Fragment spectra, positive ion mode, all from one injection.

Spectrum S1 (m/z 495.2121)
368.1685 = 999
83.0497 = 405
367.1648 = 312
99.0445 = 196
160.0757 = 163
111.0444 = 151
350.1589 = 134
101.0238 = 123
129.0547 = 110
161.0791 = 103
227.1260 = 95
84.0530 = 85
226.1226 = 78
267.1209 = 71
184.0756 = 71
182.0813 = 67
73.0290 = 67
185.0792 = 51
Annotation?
Ion formula C27H31N2O7+; adduct and structure open. This scan alone may not settle the call. RT = 11.5 min

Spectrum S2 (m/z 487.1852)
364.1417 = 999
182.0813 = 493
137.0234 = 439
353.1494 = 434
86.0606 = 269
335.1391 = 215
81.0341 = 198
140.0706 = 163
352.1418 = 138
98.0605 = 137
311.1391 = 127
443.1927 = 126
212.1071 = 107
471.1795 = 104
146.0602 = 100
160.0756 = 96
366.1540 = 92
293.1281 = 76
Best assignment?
By mass alone: 140.0706 C7H10NO2+, 137.0234 C7H5O3+, 98.0605 C5H8NO+, 86.0606 C4H8NO+, 81.0341 C5H5O+. No formula scored well. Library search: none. RT = 11.6 min

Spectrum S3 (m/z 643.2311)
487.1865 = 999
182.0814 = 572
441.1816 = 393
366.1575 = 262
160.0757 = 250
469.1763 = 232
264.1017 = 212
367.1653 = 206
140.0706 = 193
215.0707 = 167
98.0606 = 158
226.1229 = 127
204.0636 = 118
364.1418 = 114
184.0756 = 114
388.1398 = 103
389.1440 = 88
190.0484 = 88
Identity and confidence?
By mass alone: 160.0757 C10H10NO+, 140.0706 C7H10NO2+, 98.0606 C5H8NO+. No formula scored well. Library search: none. RT = 11.5 min

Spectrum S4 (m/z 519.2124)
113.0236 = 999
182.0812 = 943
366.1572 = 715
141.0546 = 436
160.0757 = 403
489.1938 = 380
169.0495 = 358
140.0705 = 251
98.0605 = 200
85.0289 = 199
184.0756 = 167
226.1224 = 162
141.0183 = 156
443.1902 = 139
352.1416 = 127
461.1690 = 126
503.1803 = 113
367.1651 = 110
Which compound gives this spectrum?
Ranked ion formulas (unconfirmed): C29H31N2O7+, score 0.62. The first would be C29H30N2O7 as [M+H]+. If C29H31N2O7+: peaks explained: 367.1651 C21H23N2O4+, 226.1224 C15H16NO+, 184.0756 C12H10NO+, 182.0812 C9H12NO3+, 169.0495 C8H9O4+, 160.0757 C10H10NO+, 141.0546 C7H9O3+, 141.0183 C6H5O4+, 140.0705 C7H10NO2+, 113.0236 C5H5O3+, 98.0605 C5H8NO+, 85.0289 C4H5O2+. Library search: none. RT = 11.6 min

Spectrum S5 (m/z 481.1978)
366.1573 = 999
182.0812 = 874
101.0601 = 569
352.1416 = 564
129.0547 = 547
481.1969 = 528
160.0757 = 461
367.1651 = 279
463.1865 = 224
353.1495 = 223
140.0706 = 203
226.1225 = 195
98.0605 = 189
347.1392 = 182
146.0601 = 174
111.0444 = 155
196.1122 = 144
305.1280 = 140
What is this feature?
Tentative composition C26H29N2O7+. RT = 11.6 min.
Peak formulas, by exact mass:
- 481.1969: C26H29N2O7+ (precursor)
- 463.1865: C26H27N2O6+ loss of H2O
- 367.1651: C21H23N2O4+
- 366.1573: C21H22N2O4+•
- 353.1495: C20H21N2O4+
- 352.1416: C20H20N2O4+•
- 347.1392: C21H19N2O3+
- 226.1225: C15H16NO+
- 196.1122: C14H14N+
- 182.0812: C9H12NO3+
- 160.0757: C10H10NO+
- 146.0601: C9H8NO+
- 140.0706: C7H10NO2+
- 129.0547: C6H9O3+
- 111.0444: C6H7O2+
- 101.0601: C5H9O2+
- 98.0605: C5H8NO+

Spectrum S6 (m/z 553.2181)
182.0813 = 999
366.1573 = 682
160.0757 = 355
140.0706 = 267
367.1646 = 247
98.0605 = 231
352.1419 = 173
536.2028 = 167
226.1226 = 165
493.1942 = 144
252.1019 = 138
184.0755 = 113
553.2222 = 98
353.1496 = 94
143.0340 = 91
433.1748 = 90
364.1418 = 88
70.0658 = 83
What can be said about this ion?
By mass alone: 160.0757 C10H10NO+, 143.0340 C6H7O4+, 140.0706 C7H10NO2+, 98.0605 C5H8NO+. No formula scored well. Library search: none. RT = 11.5 min

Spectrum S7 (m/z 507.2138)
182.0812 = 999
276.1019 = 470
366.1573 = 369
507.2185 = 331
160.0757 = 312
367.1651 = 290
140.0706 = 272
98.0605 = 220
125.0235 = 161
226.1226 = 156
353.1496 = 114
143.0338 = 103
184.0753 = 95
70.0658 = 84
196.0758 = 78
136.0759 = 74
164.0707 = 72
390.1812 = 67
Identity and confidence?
By mass alone: 160.0757 C10H10NO+, 140.0706 C7H10NO2+, 136.0759 C8H10NO+, 125.0235 C6H5O3+, 98.0605 C5H8NO+. No formula scored well. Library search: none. RT = 11.6 min

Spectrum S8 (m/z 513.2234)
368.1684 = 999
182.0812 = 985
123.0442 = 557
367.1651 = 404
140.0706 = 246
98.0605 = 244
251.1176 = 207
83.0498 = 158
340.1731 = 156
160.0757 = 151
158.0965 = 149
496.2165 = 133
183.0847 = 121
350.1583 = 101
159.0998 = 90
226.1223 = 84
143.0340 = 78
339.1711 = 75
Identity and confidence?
By mass alone: 160.0757 C10H10NO+, 158.0965 C11H12N+, 143.0340 C6H7O4+, 140.0706 C7H10NO2+, 123.0442 C7H7O2+, 98.0605 C5H8NO+, 83.0498 C5H7O+. No formula scored well. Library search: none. RT = 11.6 min

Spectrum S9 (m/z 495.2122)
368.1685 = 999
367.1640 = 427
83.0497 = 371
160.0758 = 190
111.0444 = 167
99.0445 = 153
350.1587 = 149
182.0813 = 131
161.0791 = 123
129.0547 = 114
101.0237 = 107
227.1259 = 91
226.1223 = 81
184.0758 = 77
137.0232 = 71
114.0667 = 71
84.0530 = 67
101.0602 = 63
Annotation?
Ion formula C27H31N2O7+; adduct and structure open. This scan alone may not settle the call. RT = 11.6 min.
Peak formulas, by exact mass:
- 367.1640: C18H25NO7+•
- 226.1223: C15H16NO+
- 184.0758: C12H10NO+
- 182.0813: C9H12NO3+
- 160.0758: C10H10NO+
- 137.0232: C7H5O3+
- 129.0547: C6H9O3+
- 111.0444: C6H7O2+
- 101.0602: C5H9O2+
- 101.0237: C4H5O3+
- 99.0445: C5H7O2+
- 83.0497: C5H7O+

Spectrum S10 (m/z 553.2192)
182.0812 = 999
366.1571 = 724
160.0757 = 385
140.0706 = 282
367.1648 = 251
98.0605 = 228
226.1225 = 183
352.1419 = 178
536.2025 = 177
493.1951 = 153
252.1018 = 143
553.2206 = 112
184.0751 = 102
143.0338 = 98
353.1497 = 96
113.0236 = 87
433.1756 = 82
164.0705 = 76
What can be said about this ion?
By mass alone: 160.0757 C10H10NO+, 140.0706 C7H10NO2+, 113.0236 C5H5O3+, 98.0605 C5H8NO+. No formula scored well. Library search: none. RT = 11.5 min

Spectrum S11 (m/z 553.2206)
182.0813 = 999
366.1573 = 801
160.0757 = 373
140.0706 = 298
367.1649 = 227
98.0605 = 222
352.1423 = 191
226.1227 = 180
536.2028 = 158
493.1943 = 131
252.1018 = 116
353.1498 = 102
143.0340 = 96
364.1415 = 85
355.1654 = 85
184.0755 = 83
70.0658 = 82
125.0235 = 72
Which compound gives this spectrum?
By mass alone: 160.0757 C10H10NO+, 143.0340 C6H7O4+, 140.0706 C7H10NO2+, 125.0235 C6H5O3+, 98.0605 C5H8NO+. No formula scored well. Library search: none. RT = 11.6 min

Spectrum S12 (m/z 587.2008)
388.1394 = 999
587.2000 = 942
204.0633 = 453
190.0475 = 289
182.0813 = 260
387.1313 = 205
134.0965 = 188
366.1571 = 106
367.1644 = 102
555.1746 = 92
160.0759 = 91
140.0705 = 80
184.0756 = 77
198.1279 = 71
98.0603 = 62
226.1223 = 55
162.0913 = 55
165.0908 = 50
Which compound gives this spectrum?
By mass alone: 162.0913 C10H12NO+, 140.0705 C7H10NO2+, 134.0965 C9H12N+, 98.0603 C5H8NO+. No formula scored well. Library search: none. RT = 11.5 min

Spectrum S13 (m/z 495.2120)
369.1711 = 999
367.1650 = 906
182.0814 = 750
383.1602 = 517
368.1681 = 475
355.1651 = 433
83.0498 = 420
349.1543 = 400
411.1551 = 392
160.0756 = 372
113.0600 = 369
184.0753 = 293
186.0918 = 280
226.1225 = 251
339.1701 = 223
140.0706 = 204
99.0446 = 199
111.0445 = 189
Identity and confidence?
Tentative composition C27H31N2O7+. RT = 11.6 min.
Peak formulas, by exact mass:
- 411.1551: C22H23N2O6+ loss of C5H8O
- 383.1602: C21H23N2O5+
- 369.1711: C22H25O5+
- 367.1650: C21H23N2O4+
- 355.1651: C20H23N2O4+
- 339.1701: C20H23N2O3+
- 226.1225: C15H16NO+
- 186.0918: C12H12NO+
- 184.0753: C12H10NO+
- 182.0814: C9H12NO3+
- 160.0756: C10H10NO+
- 140.0706: C7H10NO2+
- 113.0600: C6H9O2+
- 111.0445: C6H7O2+
- 99.0446: C5H7O2+
- 83.0498: C5H7O+

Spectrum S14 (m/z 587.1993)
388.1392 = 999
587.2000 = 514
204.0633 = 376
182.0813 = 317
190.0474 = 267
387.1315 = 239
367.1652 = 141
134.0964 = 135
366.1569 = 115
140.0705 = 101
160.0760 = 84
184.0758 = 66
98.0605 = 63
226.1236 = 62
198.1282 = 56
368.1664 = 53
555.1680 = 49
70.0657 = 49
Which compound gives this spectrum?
By mass alone: 140.0705 C7H10NO2+, 134.0964 C9H12N+, 98.0605 C5H8NO+. No formula scored well. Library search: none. RT = 11.5 min

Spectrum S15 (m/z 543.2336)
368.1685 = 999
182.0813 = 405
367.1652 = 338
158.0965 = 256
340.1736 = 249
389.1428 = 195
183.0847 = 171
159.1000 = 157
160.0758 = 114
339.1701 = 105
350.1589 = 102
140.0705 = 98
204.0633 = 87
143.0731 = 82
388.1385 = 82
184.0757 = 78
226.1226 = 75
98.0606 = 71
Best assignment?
By mass alone: 158.0965 C11H12N+, 140.0705 C7H10NO2+, 98.0606 C5H8NO+. No formula scored well. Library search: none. RT = 11.5 min

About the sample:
Organism listed for the study: Streptomyces
MS platform: Q Exactive
Study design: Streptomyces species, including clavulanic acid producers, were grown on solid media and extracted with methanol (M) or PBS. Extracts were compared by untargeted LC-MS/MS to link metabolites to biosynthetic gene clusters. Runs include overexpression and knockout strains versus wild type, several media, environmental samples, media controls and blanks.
Genotype: wild type
Extract: methanol
Study: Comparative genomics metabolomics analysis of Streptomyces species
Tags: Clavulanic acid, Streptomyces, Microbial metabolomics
